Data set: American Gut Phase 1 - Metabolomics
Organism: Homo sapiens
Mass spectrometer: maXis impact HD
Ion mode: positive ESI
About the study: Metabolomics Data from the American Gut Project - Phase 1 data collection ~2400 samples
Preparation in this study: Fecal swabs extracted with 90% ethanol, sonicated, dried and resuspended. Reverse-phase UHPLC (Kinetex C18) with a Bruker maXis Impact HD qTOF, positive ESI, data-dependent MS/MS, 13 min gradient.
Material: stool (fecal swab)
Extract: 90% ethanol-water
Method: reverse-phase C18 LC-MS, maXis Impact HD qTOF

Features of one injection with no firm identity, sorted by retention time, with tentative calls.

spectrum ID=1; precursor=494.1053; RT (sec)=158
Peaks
172.0981, 8.2 <C11H12N2+•>
198.0372, 1.6
208.0991, 8.3
226.0328, 19.6
227.0349, 3.2
234.1198, 1.9
235.1199, 2.0
236.0243, 3.0
236.0950, 8.0 <C9H18NO4S+>
237.1020, 10.8 <C15H13N2O+>
263.1204, 4.8 <C14H19N2OS+>
269.0745, 77.1 <C15H13N2OS+>
270.0781, 10.8
271.0716, 4.7 <C14H11N2O4+>
295.0899, 16.7 <C17H15N2OS+>
296.0934, 7.2
349.0277, 5.2
414.1492, 44.1 <C21H24N3O4S+ (loss of SO3)>
415.1504, 9.1
415.2525, 2.6
416.1482, 2.6
494.1041, 100.0 <C21H24N3O7S2+ (precursor)>
Likely formula C21H23N3O7S2 ([M+H]+, ion C21H24N3O7S2+). Estimated probability 0.80.

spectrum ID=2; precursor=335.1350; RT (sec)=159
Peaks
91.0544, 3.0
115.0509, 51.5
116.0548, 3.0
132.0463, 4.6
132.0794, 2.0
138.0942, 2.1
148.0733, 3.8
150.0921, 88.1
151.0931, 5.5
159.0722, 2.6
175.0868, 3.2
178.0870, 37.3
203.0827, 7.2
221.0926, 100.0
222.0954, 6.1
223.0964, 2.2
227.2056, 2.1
Fragments with one fitting formula: 150.0921 C9H12NO+. Formula candidates: C15H19N4O5+ (score 0.28, explains 76%). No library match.

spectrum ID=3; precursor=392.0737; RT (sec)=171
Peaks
116.0754, 3.7
132.0468, 4.9 <C5H10NOS+>
144.1004, 3.1
149.0227, 5.3 <C8H5O3+>
153.1226, 2.5
155.0725, 3.6
166.0881, 2.5
171.0279, 4.7
177.1160, 3.2
196.0427, 3.0
198.0396, 6.0 <C9H12NS2+>
203.0660, 2.8
208.0222, 7.4
219.1144, 3.7
226.0329, 33.3 <C13H8NOS+>
227.0408, 4.2
228.0434, 4.8
233.1291, 3.1
237.1091, 3.9
243.0631, 6.3
269.0774, 13.8
270.0711, 3.1
271.0667, 4.9
295.0892, 3.7
297.1325, 2.8
312.1148, 100.0 <C17H18N3OS+ (loss of SO3)>
312.2366, 4.5
313.1232, 29.4
314.1109, 6.8
334.1129, 2.8
335.1095, 4.1
341.0287, 2.7
346.8647, 3.9
351.1281, 3.4
373.2285, 2.8
392.0723, 16.4 <C17H18N3O4S2+ (precursor)>
Likely formula C17H17N3O4S2 ([M+H]+, ion C17H18N3O4S2+). Estimated probability 0.75.
Structure candidates for C17H17N3O4S2 [M+H]+, most likely first: O=S(=O)(O)Oc1ccc2c(c1)Sc1ccccc1C(N1CCNCC1)=N2 (in silico), p=0.21; none of these, p=0.79

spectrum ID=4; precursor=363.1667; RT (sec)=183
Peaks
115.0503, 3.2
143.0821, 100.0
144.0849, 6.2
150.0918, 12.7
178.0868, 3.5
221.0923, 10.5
Fragments with one fitting formula: 150.0918 C9H12NO+. Formula candidates: C17H23N4O5+ (score 0.28, explains 90%). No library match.

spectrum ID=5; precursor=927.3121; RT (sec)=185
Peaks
115.0506, 4.3 <C4H7N2O2+>
128.0548, 7.0
147.0915, 2.5
159.0787, 3.2
160.0449, 2.6
174.0599, 19.9
175.0637, 2.1
175.0915, 2.2
201.0695, 2.2
218.0945, 7.2 <C8H16N3O2S+>
304.1092, 7.6
307.1129, 6.1
350.1172, 100.0
351.1183, 15.7
352.1215, 5.4
464.1593, 89.9
465.1626, 22.1
466.1532, 4.2
552.1704, 4.2
566.1456, 4.4
927.3013, 5.1 <C40H51N10O12S2+ (precursor)>
Likely formula C20H25N5O6S ([2M+H]+, ion C40H51N10O12S2+). Likely class: Carboxylic acids and derivatives. This ion alone may not settle the call. Estimated probability 0.85.

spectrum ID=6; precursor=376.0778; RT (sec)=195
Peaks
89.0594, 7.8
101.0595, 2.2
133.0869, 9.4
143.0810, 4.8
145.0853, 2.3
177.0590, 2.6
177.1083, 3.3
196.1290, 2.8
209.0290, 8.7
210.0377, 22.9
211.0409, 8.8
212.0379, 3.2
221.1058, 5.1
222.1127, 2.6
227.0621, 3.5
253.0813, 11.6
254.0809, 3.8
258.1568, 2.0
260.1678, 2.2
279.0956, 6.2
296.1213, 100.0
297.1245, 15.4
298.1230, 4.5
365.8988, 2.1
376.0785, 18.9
Mass differences fit SO3 to 296.1213. Formula candidates: C17H18N3O3S2+ (score 0.54, explains 82%). If right, neutral C17H17N3O3S2, [M+H]+. Under C17H18N3O3S2+: assigned ions: 296.1213 C17H18N3S+, 279.0956 C17H15N2S+, 221.1058 C15H13N2+, 209.0290 C7H13O3S2+, 143.0810 C6H11N2O2+. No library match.

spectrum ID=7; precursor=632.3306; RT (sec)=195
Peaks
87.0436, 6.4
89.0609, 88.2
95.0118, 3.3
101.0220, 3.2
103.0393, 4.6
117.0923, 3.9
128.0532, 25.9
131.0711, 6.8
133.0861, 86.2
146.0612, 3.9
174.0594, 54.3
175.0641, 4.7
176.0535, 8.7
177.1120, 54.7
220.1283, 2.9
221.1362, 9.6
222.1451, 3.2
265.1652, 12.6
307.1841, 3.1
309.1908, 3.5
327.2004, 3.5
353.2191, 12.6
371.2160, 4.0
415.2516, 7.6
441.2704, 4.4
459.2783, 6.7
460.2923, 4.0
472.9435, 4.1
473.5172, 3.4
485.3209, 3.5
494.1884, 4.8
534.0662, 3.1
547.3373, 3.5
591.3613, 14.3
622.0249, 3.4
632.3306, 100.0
Fragments with one fitting formula: 133.0861 C6H13O3+, 103.0393 C4H7O3+, 87.0436 C4H7O2+. No formula scored well. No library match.

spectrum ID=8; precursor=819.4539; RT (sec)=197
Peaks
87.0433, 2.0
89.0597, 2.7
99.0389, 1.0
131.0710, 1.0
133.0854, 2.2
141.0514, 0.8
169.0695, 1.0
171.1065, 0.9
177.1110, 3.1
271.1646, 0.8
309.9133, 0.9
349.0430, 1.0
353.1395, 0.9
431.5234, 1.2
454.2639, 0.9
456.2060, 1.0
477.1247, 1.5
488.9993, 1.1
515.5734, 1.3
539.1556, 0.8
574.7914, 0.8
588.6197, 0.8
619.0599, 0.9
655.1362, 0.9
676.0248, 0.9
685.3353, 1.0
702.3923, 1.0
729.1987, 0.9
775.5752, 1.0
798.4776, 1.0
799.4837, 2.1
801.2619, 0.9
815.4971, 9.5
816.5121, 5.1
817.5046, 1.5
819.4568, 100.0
Fragments with one fitting formula: 131.0710 C6H11O3+, 89.0597 C4H9O2+, 87.0433 C4H7O2+. No formula scored well. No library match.

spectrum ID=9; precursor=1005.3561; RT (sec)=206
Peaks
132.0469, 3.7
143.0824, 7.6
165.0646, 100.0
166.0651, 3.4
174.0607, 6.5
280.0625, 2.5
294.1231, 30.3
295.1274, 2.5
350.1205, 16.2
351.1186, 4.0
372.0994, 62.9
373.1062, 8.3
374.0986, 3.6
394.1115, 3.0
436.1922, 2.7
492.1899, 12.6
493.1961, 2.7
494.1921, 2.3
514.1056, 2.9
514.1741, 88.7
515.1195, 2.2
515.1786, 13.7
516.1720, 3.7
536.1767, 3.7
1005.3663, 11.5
Tentative composition C44H58N10NaO12S2+. This ion alone may not settle the call. Estimated probability 0.87.

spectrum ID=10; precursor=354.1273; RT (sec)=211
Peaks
84.0811, 2.8 <C5H10N+>
85.0855, 1.1
103.0777, 1.0
117.0551, 1.0
135.0493, 1.0
153.0995, 1.1
183.0272, 3.4
196.0769, 2.4
202.0250, 0.9
206.0878, 0.9
209.0308, 13.0
210.0386, 40.5
211.0369, 15.0
211.0642, 2.1
212.0316, 1.2
212.0570, 1.2
215.0600, 1.2
219.0923, 1.0
220.1061, 1.1
221.1080, 17.6 <C15H13N2+>
222.1095, 3.3
227.0686, 1.9
247.1192, 3.0
248.1230, 1.6
252.0698, 1.1
253.0796, 29.2 <C15H13N2S+>
254.0837, 7.8
255.0768, 2.7
260.1409, 0.9
278.1408, 1.0
279.0935, 10.2 <C17H15N2S+ (loss of C2H5NO2)>
293.1776, 1.1
298.0882, 1.0
307.1140, 0.9
341.1567, 1.1
354.1283, 100.0 <C19H20N3O2S+ (precursor)>
Likely formula C19H19N3O2S ([M+H]+, ion C19H20N3O2S+). Likely class: Benzothiazepines. Estimated probability 0.97.
Structure candidates for C19H19N3O2S [M+H]+, most likely first: O=C(O)CN1CCN(C2=Nc3ccccc3Sc3ccccc32)CC1 (in silico), p=0.21; none of these, p=0.79

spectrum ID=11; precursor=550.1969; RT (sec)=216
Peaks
89.0604, 19.3 <C4H9O2+>
115.0539, 6.0 <C9H7+>
128.0520, 6.3 <C6H10NS+>
130.0700, 5.4
132.0450, 8.7 <C8H6NO+>
132.0886, 5.4
133.0852, 43.0 <C6H13O3+>
134.0589, 6.0 <C8H8NO+>
143.0826, 100.0
147.0933, 9.1
155.0921, 5.4 <C6H11N4O+>
161.0983, 7.6 <C8H17OS+>
163.0278, 5.6
171.1025, 6.6
174.0608, 38.0
175.0621, 8.6
177.1125, 12.9
188.0810, 6.7 <C10H10N3O+>
201.0665, 8.0 <C11H9N2O2+>
218.0951, 14.6
239.1509, 5.4
250.7481, 6.6
318.1238, 8.2
321.1270, 8.3
347.1060, 17.1 <C17H19N2O4S+>
364.1340, 63.9
365.1375, 10.0
377.1446, 7.5
390.1143, 5.4
408.1246, 33.7
409.1315, 10.4
414.7721, 6.0
437.1539, 5.2
496.1475, 5.0 <C20H26N5O8S+ (loss of C4H6)>
506.2010, 16.3
550.2018, 15.0 <C24H32N5O8S+ (precursor)>
Tentative composition C24H32N5O8S+. Estimated probability 0.58.
Structure candidates for C24H31N5O8S [M+H]+, most likely first: CCN1CCN(C(=O)NC(C(=O)NC(C(=O)OC)C2NC(C(=O)O)C(C)(C)S2)c2ccccc2)C(=O)C1=O, p=0.08; CCN1CCN(C(=O)NC(C(=O)NC(C(=O)O)C2NC(C(=O)OC)C(C)(C)S2)c2ccccc2)C(=O)C1=O (in silico), p=0.08; CCN1CCN(C(=O)NC(C(=O)NC(C(=O)O)C2SC(C)(C)C(C(=O)O)N2C)c2ccccc2)C(=O)C1=O (in silico), p=0.04; none of these, p=0.80

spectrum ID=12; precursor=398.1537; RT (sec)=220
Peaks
115.9579, 1.0
147.0874, 1.0
172.0972, 3.4 <C8H14NO3+>
173.0975, 1.2
177.0584, 1.4
178.0627, 1.1
209.0302, 2.3
210.0377, 12.5 <C13H8NS+ (*C1=Nc2ccccc2Sc2ccccc21)>
211.0379, 3.5 <C13H7O3+>
212.0534, 1.3
219.0904, 1.9 <C15H11N2+>
221.1076, 21.5 <C15H13N2+>
222.1084, 2.5
247.1217, 5.0 <C17H15N2+>
253.0801, 46.7 <C15H13N2S+>
254.0833, 8.8
255.0816, 1.4
279.0956, 18.2 <C17H15N2S+>
280.1023, 2.7
366.9981, 1.8
398.1540, 100.0 <C21H24N3O3S+ (precursor)>
Likely O=C(O)COCCN1CCN(C2=Nc3ccccc3Sc3ccccc32)CC1 (C21H23N3O3S, [M+H]+). Likely class: Benzothiazepines. Estimated probability 0.72.
Structure candidates for C21H23N3O3S [M+H]+, most likely first: O=C(O)COCCN1CCN(C2=Nc3ccccc3Sc3ccccc32)CC1, p=0.72; none of these, p=0.28

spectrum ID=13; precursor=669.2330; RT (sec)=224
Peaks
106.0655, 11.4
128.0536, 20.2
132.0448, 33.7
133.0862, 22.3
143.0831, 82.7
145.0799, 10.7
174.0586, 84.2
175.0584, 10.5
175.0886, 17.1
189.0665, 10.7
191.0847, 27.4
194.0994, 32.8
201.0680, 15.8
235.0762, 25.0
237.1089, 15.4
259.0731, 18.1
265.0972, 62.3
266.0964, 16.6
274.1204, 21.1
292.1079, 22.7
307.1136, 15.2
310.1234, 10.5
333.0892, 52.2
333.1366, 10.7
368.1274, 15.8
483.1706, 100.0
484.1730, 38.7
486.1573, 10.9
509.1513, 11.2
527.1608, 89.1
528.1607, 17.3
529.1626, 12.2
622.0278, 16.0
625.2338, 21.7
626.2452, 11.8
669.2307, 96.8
Fragments with one fitting formula: 133.0862 C6H13O3+, 106.0655 C7H8N+. No formula scored well. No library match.

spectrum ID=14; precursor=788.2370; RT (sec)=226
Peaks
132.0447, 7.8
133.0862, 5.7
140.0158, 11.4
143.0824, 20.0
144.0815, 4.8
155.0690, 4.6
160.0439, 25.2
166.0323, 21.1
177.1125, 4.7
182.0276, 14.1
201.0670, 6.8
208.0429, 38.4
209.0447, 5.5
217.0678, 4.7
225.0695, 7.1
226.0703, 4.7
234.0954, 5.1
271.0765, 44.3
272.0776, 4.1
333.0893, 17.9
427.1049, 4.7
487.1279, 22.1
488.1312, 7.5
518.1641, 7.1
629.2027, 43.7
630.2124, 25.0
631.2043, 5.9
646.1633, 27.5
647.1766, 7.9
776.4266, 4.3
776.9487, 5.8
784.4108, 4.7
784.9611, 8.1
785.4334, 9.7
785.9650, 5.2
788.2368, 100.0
Fragments with one fitting formula: 144.0815 C10H10N+, 133.0862 C6H13O3+. No formula scored well. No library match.

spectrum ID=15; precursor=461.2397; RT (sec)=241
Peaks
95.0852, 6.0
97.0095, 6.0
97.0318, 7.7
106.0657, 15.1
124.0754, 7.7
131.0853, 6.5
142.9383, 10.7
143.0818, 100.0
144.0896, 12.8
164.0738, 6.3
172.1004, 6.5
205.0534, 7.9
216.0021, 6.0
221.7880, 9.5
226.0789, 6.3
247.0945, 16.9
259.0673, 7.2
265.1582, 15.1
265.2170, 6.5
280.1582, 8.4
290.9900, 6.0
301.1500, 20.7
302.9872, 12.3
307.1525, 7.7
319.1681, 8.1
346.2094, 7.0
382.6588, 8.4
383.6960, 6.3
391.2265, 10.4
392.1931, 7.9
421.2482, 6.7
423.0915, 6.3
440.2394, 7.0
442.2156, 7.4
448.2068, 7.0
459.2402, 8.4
Fragments with one fitting formula: 131.0853 C10H11+, 106.0657 C7H8N+, 95.0852 C7H11+. No formula scored well. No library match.

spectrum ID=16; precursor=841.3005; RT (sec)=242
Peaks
128.0533, 5.4 <C6H10NS+>
143.0828, 22.0
159.0596, 4.6
174.0577, 21.1 <C7H12NO2S+>
175.0877, 5.2
177.0737, 17.0
191.0853, 22.8
220.0817, 5.3
243.0928, 5.7
261.1064, 21.7
262.1107, 6.6
272.1415, 5.8
279.1150, 4.9
304.1130, 50.9
305.1161, 11.8
307.1104, 10.7
324.1370, 44.7
325.1434, 7.2
428.2116, 5.9
437.1655, 60.2
438.1607, 20.7
446.1859, 8.7
465.1602, 12.5
466.1622, 4.3
506.1859, 7.0
577.2628, 6.7
611.2432, 7.8
655.2356, 49.6
656.2452, 15.7
657.2253, 4.4
699.2314, 6.0
700.2280, 5.2
797.3108, 74.5 <C37H49N8O8S2+ (loss of CO2)>
798.3089, 33.9
799.3092, 13.3
841.3022, 100.0 <C38H49N8O10S2+ (precursor)>
Tentative composition C38H49N8O10S2+. Estimated probability 0.67.
Structure candidates for C38H48N8O10S2 [M+H]+, most likely first: CCN1CCN(C(=O)NC(C(=O)NC(C(=O)NC(C(=O)NCC2NC(C(=O)O)C(C)(C)S2)c2ccccc2)C2NC(C(=O)O)C(C)(C)S2)c2ccccc2)C(=O)C1=O (in silico), p=0.15; none of these, p=0.85
